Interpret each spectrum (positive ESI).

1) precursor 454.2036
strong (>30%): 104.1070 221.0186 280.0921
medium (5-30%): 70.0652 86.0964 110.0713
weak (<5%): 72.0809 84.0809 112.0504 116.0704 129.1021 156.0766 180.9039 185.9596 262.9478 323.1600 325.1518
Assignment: Fragments with one fitting formula: 110.0713 C5H8N3+, 104.1070 C5H14NO+, 86.0964 C5H12N+, 70.0652 C4H8N+. Commonly read as 104.1070 (choline), though other structures fit. No confident formula. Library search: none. It comes off at 0.3 min.

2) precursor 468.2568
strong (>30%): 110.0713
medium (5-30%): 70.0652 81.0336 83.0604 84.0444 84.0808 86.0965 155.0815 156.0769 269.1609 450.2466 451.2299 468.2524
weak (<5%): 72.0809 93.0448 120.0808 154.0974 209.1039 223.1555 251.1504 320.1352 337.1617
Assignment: Neutral losses: H2O to 450.2466. Fragments with one fitting formula: 156.0769 C6H10N3O2+, 155.0815 C7H11N2O2+, 110.0713 C5H8N3+, 86.0965 C5H12N+, 84.0808 C5H10N+, 84.0444 C4H6NO+, 83.0604 C4H7N2+, 81.0336 C5H5O+, 70.0652 C4H8N+. Commonly read as 110.0713 (histidine immonium), 70.0652 (proline immonium), though other structures fit. No confident formula. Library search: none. It comes off at 0.8 min.

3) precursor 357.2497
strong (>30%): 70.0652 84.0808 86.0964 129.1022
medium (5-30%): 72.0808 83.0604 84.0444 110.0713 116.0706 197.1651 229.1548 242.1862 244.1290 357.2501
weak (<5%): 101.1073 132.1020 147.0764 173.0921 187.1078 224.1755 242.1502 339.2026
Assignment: Tentatively Lys-Leu-Pro, CC(C)CC(NC(=O)C(N)CCCCN)C(=O)N1CCCC1C(=O)O or a related isomer (C17H32N4O4, [M+H]+). Class: Carboxylic acids and derivatives. It comes off at 1.4 min.
Ranked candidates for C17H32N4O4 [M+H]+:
- 15% Lys-Leu-Pro, CC(C)CC(NC(=O)C(N)CCCCN)C(=O)N1CCCC1C(=O)O
- 15% Lys-Ile-Pro, CCC(C)C(NC(=O)C(N)CCCCN)C(=O)N1CCCC1C(=O)O
- 70% something else
Peaks:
- 70.0652 C4H8N+
- 72.0808 C4H10N+
- 83.0604 C4H7N2+
- 84.0444 C4H6NO+
- 84.0808 C5H10N+
- 86.0964 C5H12N+
- 110.0713 C5H8N3+
- 116.0706 C5H10NO2+
- 129.1022 C6H13N2O+
- 197.1651 C11H21N2O+
- 229.1548 C11H21N2O3+
- 242.1502 C11H20N3O3+
- 242.1862 C12H24N3O2+
- 244.1290 C10H18N3O4+
- 357.2501 C17H33N4O4+ precursor

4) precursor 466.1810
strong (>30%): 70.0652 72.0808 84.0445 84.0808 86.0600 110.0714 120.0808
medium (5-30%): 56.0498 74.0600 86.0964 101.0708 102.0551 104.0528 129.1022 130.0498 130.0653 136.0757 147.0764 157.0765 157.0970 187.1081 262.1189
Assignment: Fragments with one fitting formula: 157.0970 C7H13N2O2+, 157.0765 C10H9N2+, 147.0764 C5H11N2O3+, 136.0757 C8H10NO+, 130.0653 C9H8N+, 130.0498 C5H8NO3+, 129.1022 C6H13N2O+, 120.0808 C8H10N+, 110.0714 C5H8N3+, 102.0551 C4H8NO2+, 101.0708 C4H9N2O+, 86.0964 C5H12N+, 86.0600 C4H8NO+, 84.0808 C5H10N+, 84.0445 C4H6NO+, 74.0600 C3H8NO+, 72.0808 C4H10N+, 70.0652 C4H8N+, 56.0498 C3H6N+. Commonly read as 136.0757 (tyrosine immonium), 130.0653 (indole methylene), 120.0808 (phenylalanine immonium), though other structures fit. Tentative formulas, best first: C21H28N3O9+ (score 0.09, explains 97%). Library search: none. It comes off at 1.5 min.

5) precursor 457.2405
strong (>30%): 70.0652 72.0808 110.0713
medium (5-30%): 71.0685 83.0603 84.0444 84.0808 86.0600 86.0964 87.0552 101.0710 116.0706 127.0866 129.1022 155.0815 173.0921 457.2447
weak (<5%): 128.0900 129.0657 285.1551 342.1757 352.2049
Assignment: Tentative composition C19H33N6O7+. The call may need more than this one scan. It comes off at 1.7 min.
Peaks:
- 70.0652 C4H8N+
- 72.0808 C4H10N+
- 83.0603 C4H7N2+
- 84.0444 C4H6NO+
- 84.0808 C5H10N+
- 86.0600 C4H8NO+
- 86.0964 C5H12N+
- 87.0552 C3H7N2O+
- 101.0710 C4H9N2O+
- 110.0713 C5H8N3+
- 116.0706 C5H10NO2+
- 127.0866 C6H11N2O+
- 129.0657 C5H9N2O2+
- 129.1022 C6H13N2O+
- 155.0815 C7H11N2O2+
- 173.0921 C7H13N2O3+
- 285.1551 C12H21N4O4+
- 457.2447 C19H33N6O7+ precursor

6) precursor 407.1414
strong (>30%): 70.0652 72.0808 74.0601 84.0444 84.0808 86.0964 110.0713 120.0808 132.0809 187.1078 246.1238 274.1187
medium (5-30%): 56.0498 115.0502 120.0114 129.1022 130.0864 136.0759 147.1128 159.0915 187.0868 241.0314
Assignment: Fragments with one fitting formula: 159.0915 C10H11N2+, 147.1128 C6H15N2O2+, 136.0759 C8H10NO+, 132.0809 C9H10N+, 130.0864 C6H12NO2+, 129.1022 C6H13N2O+, 120.0808 C8H10N+, 115.0502 C4H7N2O2+, 110.0713 C5H8N3+, 86.0964 C5H12N+, 84.0808 C5H10N+, 84.0444 C4H6NO+, 74.0601 C3H8NO+, 72.0808 C4H10N+, 70.0652 C4H8N+, 56.0498 C3H6N+. Commonly read as 159.0915 (tryptophan immonium), 136.0759 (tyrosine immonium), 120.0808 (phenylalanine immonium), though other structures fit. Tentative formulas, best first: C15H27N4O5S2+ (score 0.44, explains 100%); C14H23N4O10+ (score 0.13, explains 91%). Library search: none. It comes off at 1.8 min.

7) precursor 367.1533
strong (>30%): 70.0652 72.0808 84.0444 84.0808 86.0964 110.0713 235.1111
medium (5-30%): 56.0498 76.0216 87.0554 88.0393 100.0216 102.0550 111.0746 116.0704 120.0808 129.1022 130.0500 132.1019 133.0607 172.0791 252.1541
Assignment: Neutral losses: C5H8O4 to 235.1111. Tentative formulas, best first: C14H27N2O7S+ (score 0.60, explains 90%). If C14H27N2O7S+: peaks explained: 235.1111 C9H19N2O3S+, 172.0791 C8H14NOS+, 133.0607 C4H9N2O3+, 132.1019 C6H14NO2+, 130.0500 C5H8NO3+, 129.1022 C6H13N2O+, 120.0808 C8H10N+, 116.0704 C5H10NO2+, 102.0550 C4H8NO2+, 100.0216 C4H6NS+, 88.0393 C3H6NO2+, 87.0554 C3H7N2O+, 86.0964 C5H12N+, 84.0808 C5H10N+, 84.0444 C4H6NO+, 76.0216 C2H6NS+, 72.0808 C4H10N+, 70.0652 C4H8N+, 56.0498 C3H6N+. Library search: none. It comes off at 1.8 min.

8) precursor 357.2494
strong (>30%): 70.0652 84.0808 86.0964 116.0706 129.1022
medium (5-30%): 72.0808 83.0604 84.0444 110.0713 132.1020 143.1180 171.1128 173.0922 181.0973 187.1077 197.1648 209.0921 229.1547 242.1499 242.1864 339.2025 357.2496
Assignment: Tentatively Lys-Leu-Pro, CC(C)CC(NC(=O)C(N)CCCCN)C(=O)N1CCCC1C(=O)O or a related isomer (C17H32N4O4, [M+H]+). Class: Carboxylic acids and derivatives. It comes off at 1.9 min.
Ranked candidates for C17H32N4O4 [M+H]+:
- 14% Lys-Leu-Pro, CC(C)CC(NC(=O)C(N)CCCCN)C(=O)N1CCCC1C(=O)O
- 14% Lys-Ile-Pro, CCC(C)C(NC(=O)C(N)CCCCN)C(=O)N1CCCC1C(=O)O
- 72% something else
Peaks:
- 70.0652 C4H8N+
- 72.0808 C4H10N+
- 83.0604 C4H7N2+
- 84.0444 C4H6NO+
- 84.0808 C5H10N+
- 86.0964 C5H12N+
- 110.0713 C5H8N3+
- 116.0706 C5H10NO2+
- 129.1022 C6H13N2O+
- 132.1020 C6H14NO2+
- 143.1180 C7H15N2O+
- 171.1128 C8H15N2O2+
- 173.0922 C7H13N2O3+
- 181.0973 C9H13N2O2+
- 187.1077 C8H15N2O3+
- 197.1648 C11H21N2O+
- 229.1547 C11H21N2O3+
- 242.1499 C11H20N3O3+
- 242.1864 C12H24N3O2+
- 357.2496 C17H33N4O4+ precursor

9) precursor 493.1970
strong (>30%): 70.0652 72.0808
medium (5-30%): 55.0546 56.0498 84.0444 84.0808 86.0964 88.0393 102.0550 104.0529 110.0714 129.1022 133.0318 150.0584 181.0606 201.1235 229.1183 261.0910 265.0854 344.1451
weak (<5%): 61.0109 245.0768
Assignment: Fragments with one fitting formula: 129.1022 C6H13N2O+, 110.0714 C5H8N3+, 102.0550 C4H8NO2+, 88.0393 C3H6NO2+, 86.0964 C5H12N+, 84.0808 C5H10N+, 84.0444 C4H6NO+, 72.0808 C4H10N+, 70.0652 C4H8N+, 56.0498 C3H6N+, 55.0546 C4H7+. Commonly read as 86.0964 (leucine or isoleucine immonium), 84.0444 (glutamate or glutamine fragment), 70.0652 (proline immonium), though other structures fit. No confident formula. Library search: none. It comes off at 2.0 min.

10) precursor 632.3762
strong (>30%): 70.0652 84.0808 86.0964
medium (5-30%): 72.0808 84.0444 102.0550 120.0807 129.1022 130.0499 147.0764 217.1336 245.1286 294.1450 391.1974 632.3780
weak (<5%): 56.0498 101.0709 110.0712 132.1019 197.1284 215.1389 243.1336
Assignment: Fragments with one fitting formula: 147.0764 C5H11N2O3+, 130.0499 C5H8NO3+, 129.1022 C6H13N2O+, 120.0807 C8H10N+, 102.0550 C4H8NO2+, 86.0964 C5H12N+, 84.0808 C5H10N+, 84.0444 C4H6NO+, 72.0808 C4H10N+, 70.0652 C4H8N+. Commonly read as 120.0807 (phenylalanine immonium), 86.0964 (leucine or isoleucine immonium), 84.0808 (lysine or pipecolate immonium), though other structures fit. Tentative formulas, best first: C31H50N7O7+ (score 0.11, explains 100%). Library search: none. It comes off at 2.3 min.

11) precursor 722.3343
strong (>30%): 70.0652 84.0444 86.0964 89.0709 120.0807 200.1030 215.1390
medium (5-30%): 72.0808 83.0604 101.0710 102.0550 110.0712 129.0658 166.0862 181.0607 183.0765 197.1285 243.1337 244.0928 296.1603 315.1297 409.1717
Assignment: Fragments with one fitting formula: 129.0658 C5H9N2O2+, 120.0807 C8H10N+, 110.0712 C5H8N3+, 102.0550 C4H8NO2+, 101.0710 C4H9N2O+, 89.0709 C3H9N2O+, 86.0964 C5H12N+, 84.0444 C4H6NO+, 83.0604 C4H7N2+, 72.0808 C4H10N+, 70.0652 C4H8N+. Commonly read as 120.0807 (phenylalanine immonium), 110.0712 (histidine immonium), 86.0964 (leucine or isoleucine immonium), though other structures fit. Tentative formulas, best first: C31H52N3O16+ (score 0.19, explains 100%). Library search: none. It comes off at 2.3 min.

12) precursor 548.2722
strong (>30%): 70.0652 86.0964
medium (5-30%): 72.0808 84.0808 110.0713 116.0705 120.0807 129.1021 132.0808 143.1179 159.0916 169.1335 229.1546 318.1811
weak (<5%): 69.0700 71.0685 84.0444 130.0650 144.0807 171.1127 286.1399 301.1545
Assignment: Fragments with one fitting formula: 169.1335 C9H17N2O+, 159.0916 C10H11N2+, 143.1179 C7H15N2O+, 132.0808 C9H10N+, 129.1021 C6H13N2O+, 120.0807 C8H10N+, 116.0705 C5H10NO2+, 110.0713 C5H8N3+, 86.0964 C5H12N+, 84.0808 C5H10N+, 72.0808 C4H10N+, 70.0652 C4H8N+. Commonly read as 159.0916 (tryptophan immonium), 120.0807 (phenylalanine immonium), 110.0713 (histidine immonium), though other structures fit. Tentative formulas, best first: C26H38N5O8+ (score 0.09, explains 100%). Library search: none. It comes off at 2.4 min.

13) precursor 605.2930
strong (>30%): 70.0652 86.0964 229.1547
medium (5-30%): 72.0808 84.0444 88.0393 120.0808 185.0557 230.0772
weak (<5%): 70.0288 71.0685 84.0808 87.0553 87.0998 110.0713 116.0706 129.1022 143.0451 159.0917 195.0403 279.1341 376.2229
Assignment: Fragments with one fitting formula: 120.0808 C8H10N+, 88.0393 C3H6NO2+, 86.0964 C5H12N+, 84.0444 C4H6NO+, 72.0808 C4H10N+, 70.0652 C4H8N+. Commonly read as 120.0808 (phenylalanine immonium), 86.0964 (leucine or isoleucine immonium), 70.0652 (proline immonium), though other structures fit. No confident formula. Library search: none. It comes off at 2.4 min.

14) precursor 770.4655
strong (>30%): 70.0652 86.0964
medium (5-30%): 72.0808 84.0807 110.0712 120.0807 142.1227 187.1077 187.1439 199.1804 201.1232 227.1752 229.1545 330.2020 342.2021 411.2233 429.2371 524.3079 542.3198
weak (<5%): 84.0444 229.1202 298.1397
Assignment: Fragments with one fitting formula: 142.1227 C8H16NO+, 120.0807 C8H10N+, 110.0712 C5H8N3+, 86.0964 C5H12N+, 84.0807 C5H10N+, 72.0808 C4H10N+, 70.0652 C4H8N+. Commonly read as 86.0964 (leucine or isoleucine immonium), 70.0652 (proline immonium), though other structures fit. No confident formula. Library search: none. It comes off at 2.4 min.

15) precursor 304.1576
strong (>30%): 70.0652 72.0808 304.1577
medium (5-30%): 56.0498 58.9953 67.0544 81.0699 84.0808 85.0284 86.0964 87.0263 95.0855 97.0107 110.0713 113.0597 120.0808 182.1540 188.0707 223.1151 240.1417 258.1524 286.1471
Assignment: Ion C14H26NO4S+, likely [M+H]+ of C14H25NO4S; structure open. It comes off at 2.4 min.
Ranked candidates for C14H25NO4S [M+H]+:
- 19% O=C(O)CCCCCCCCCC1NC(C(=O)O)CS1 (in silico)
- 3% O=C(O)CCCCCCCC=CCNC(CS)C(=O)O (in silico)
- 78% something else
Peaks:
- 56.0498 C3H6N+
- 58.9953 C2H3S+
- 67.0544 C5H7+
- 70.0652 C4H8N+
- 72.0808 C4H10N+
- 81.0699 C6H9+
- 84.0808 C5H10N+
- 85.0284 C4H5O2+
- 86.0964 C5H12N+
- 87.0263 C4H7S+
- 95.0855 C7H11+
- 97.0107 C5H5S+
- 113.0597 C6H9O2+
- 120.0808 C8H10N+
- 182.1540 C11H20NO+
- 223.1151 C13H19OS+ (loss of CH7NO3)
- 240.1417 C13H22NOS+ (loss of CH2O2 + H2O)
- 258.1524 C13H24NO2S+ (loss of CH2O2)
- 286.1471 C14H24NO3S+ (loss of H2O)
- 304.1577 C14H26NO4S+ precursor

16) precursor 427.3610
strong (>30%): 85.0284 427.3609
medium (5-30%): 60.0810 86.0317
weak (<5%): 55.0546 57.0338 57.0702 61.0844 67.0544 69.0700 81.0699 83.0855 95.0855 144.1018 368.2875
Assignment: Ion formula C25H48NO4+; adduct and structure open. What was isolated is the M+1 isotope of that ion. It comes off at 3.0 min.

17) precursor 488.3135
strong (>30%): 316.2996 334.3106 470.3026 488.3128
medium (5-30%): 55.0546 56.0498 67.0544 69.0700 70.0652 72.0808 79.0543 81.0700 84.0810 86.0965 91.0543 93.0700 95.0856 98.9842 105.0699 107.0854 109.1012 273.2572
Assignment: Ion C25H47NO6P+, likely [M+H]+ of C25H46NO6P; structure open. It comes off at 3.0 min.
Ranked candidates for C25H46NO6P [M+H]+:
- 14% CCCCCC=CCC=CCC=CCC=CCCCCNCCOP(=O)(O)OCC(O)CO (in silico)
- 6% CCCCCC=CCC=CCCCCCCCCC#COCC(O)COP(=O)(O)OCCN
- 80% something else
Peaks:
- 55.0546 C4H7+
- 56.0498 C3H6N+
- 67.0544 C5H7+
- 69.0700 C5H9+
- 70.0652 C4H8N+
- 72.0808 C4H10N+
- 79.0543 C6H7+
- 81.0700 C6H9+
- 84.0810 C5H10N+
- 86.0965 C5H12N+
- 91.0543 C7H7+
- 93.0700 C7H9+
- 95.0856 C7H11+
- 98.9842 H4O4P+
- 105.0699 C8H9+
- 107.0854 C8H11+
- 109.1012 C8H13+
- 273.2572 C20H33+
- 316.2996 C22H38N+
- 334.3106 C22H40NO+
- 470.3026 C25H45NO5P+ (loss of H2O)
- 488.3128 C25H47NO6P+ precursor

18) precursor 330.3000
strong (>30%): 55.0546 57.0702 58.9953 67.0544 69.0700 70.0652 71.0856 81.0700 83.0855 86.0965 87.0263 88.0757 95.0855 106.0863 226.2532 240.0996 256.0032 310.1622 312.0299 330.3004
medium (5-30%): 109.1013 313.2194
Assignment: Ion formula C19H40NO3+; adduct and structure open. It comes off at 3.0 min.
Peaks:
- 55.0546 C4H7+
- 57.0702 C4H9+
- 67.0544 C5H7+
- 69.0700 C5H9+
- 71.0856 C5H11+
- 81.0700 C6H9+
- 83.0855 C6H11+
- 95.0855 C7H11+
- 109.1013 C8H13+
- 226.2532 C15H32N+
- 330.3004 C19H40NO3+ precursor

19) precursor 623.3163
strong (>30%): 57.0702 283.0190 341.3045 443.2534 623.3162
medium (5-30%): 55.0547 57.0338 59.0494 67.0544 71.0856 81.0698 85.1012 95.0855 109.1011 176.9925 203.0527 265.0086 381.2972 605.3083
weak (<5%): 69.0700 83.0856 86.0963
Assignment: Likely the lipid LPI 18:0 (C27H53O12P, [M+Na]+). It comes off at 3.4 min.
Peaks:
- 55.0547 C4H7+
- 57.0338 C3H5O+
- 57.0702 C4H9+
- 59.0494 C3H7O+
- 67.0544 C5H7+
- 69.0700 C5H9+
- 71.0856 C5H11+
- 81.0698 C6H9+
- 83.0856 C6H11+
- 85.1012 C6H13+
- 95.0855 C7H11+
- 109.1011 C8H13+
- 176.9925 C3H7NaO5P+
- 203.0527 C6H12NaO6+
- 265.0086 C6H11NaO8P+
- 283.0190 C6H13NaO9P+
- 341.3045 C21H41O3+
- 381.2972 C21H42NaO4+
- 443.2534 C21H41NaO6P+
- 605.3083 C27H51NaO11P+ (loss of H2O)
- 623.3162 C27H53NaO12P+ precursor

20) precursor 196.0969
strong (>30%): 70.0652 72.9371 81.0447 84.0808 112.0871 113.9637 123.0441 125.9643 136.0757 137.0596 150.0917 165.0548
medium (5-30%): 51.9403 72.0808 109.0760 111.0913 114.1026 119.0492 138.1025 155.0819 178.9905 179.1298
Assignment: Tentative composition C10H14NO3+. It comes off at 3.7 min.

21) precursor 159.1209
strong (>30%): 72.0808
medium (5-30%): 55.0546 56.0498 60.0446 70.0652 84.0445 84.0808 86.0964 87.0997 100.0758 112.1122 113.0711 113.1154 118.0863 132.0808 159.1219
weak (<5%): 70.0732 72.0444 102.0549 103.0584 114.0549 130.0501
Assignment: Tentative composition C8H16NO2+. What was isolated is the M+1 isotope of that ion. It comes off at 3.7 min.

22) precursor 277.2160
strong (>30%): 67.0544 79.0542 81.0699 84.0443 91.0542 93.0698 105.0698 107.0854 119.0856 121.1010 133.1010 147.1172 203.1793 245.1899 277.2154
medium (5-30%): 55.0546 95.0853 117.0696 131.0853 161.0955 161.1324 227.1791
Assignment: Neutral losses: CH4O to 245.1899. Fragments with one fitting formula: 161.1324 C12H17+, 147.1172 C11H15+, 133.1010 C10H13+, 131.0853 C10H11+, 121.1010 C9H13+, 119.0856 C9H11+, 117.0696 C9H9+, 107.0854 C8H11+, 105.0698 C8H9+, 95.0853 C7H11+, 93.0698 C7H9+, 91.0542 C7H7+, 81.0699 C6H9+, 79.0542 C6H7+, 67.0544 C5H7+, 55.0546 C4H7+. Commonly read as 91.0542 (benzyl or tropylium), though other structures fit. No confident formula. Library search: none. It comes off at 4.3 min.

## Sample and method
Species: Mus musculus
MS platform: Q Exactive
Sample: time: 89 days post infection; method: C8 reverse phase, positive mode, Q Exactive ddMS2; treatment: Trypanosoma cruzi infection; material: small intestine tissue; health: Chagas disease; distance from anus: 50 cm; setting: duodenum
Study: Mice GIMap Small-Intestine Positive
Accession: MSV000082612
